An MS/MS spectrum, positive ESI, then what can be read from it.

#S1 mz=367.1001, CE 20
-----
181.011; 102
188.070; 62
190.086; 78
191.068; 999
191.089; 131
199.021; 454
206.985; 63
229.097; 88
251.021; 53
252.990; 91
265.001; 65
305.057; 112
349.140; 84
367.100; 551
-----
Ion C15H20NaO9+, likely [M+Na]+ of C15H20O9; structure open. Class: Organooxygen compounds.
Assigned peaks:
- m/z 367.100 C15H20NaO9+ (precursor)
- m/z 199.021 C6H8NaO6+ loss of C9H12O3
- m/z 191.068 C9H12NaO3+ loss of C6H8O6
- m/z 181.011 C6H6NaO5+ loss of C9H14O4

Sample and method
Species named by the depositors: Homo sapiens
Title: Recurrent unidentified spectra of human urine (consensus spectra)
